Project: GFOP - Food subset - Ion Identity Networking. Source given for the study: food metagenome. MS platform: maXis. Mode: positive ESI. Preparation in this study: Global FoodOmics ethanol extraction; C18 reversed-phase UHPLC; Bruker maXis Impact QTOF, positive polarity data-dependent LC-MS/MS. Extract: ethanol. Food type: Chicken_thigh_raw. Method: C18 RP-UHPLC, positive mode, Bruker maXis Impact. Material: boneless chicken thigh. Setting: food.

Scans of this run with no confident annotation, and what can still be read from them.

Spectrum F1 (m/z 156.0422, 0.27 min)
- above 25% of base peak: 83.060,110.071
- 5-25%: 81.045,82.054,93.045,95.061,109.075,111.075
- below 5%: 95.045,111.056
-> Fragments with one fitting formula: 93.045 C5H5N2+, 81.045 C4H5N2+. No formula scored well. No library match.

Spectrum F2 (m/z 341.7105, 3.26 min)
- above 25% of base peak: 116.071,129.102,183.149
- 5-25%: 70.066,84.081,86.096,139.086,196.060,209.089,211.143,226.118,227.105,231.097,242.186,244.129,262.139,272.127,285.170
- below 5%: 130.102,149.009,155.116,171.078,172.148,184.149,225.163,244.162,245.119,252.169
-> Fragments with one fitting formula: 116.071 C5H10NO2+, 86.096 C5H12N+, 84.081 C5H10N+. No formula scored well. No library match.

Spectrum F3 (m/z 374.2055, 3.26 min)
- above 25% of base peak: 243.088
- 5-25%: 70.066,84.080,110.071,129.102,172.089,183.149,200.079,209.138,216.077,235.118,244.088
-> Fragments with one fitting formula: 129.102 C6H13N2O+, 110.071 C5H8N3+. No formula scored well. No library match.

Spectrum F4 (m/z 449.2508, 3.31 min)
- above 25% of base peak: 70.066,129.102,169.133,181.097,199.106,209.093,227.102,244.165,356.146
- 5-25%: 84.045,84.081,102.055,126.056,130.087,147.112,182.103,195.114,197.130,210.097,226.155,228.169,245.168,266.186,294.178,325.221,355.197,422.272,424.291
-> Fragments with one fitting formula: 147.112 C6H15N2O2+, 129.102 C6H13N2O+, 102.055 C4H8NO2+, 84.081 C5H10N+, 84.045 C4H6NO+, 70.066 C4H8N+. No formula scored well. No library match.

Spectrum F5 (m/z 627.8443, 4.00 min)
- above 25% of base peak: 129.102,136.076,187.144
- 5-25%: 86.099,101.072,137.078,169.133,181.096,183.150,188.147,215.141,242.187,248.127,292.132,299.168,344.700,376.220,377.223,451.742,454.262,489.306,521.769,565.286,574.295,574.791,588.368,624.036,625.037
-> Fragments with one fitting formula: 169.133 C9H17N2O+, 136.076 C8H10NO+, 101.072 C4H9N2O+. No formula scored well. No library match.

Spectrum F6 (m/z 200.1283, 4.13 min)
- above 25% of base peak: 112.112 [C7H14N+],136.110,154.123 [C9H16NO+]
- 5-25%: 84.045,95.086 [C7H11+],96.079,100.077,112.074,121.088,155.127,158.119,200.126 [precursor]
- below 5%: 82.066 [C5H8N+],110.061,120.082 [C8H10N+]
-> Ion formula probably C10H18NO3+. This spectrum alone may not be enough to confirm it.

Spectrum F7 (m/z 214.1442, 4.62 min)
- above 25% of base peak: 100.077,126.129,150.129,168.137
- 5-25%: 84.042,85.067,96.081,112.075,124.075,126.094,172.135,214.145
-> Ion formula probably C11H20NO3+. This spectrum alone may not be enough to confirm it.

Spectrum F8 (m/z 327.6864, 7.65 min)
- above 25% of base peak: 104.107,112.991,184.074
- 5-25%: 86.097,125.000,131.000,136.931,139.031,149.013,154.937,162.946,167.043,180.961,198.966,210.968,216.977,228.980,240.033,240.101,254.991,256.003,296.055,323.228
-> Fragments with one fitting formula: 104.107 C5H14NO+, 86.097 C5H12N+. No formula scored well. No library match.

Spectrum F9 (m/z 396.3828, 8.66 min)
- above 25% of base peak: 337.310 [C22H41O2+]
- 5-25%: 184.078,337.206,338.313,339.221,396.386 [precursor]
- below 5%: 337.253
-> Ion formula probably C25H50NO2+.

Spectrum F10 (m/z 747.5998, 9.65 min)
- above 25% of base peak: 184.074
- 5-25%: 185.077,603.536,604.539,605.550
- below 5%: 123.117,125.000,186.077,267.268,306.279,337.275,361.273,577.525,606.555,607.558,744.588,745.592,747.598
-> Ranked ion formulas (unconfirmed): C43H79N4O6+ 0.09. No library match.
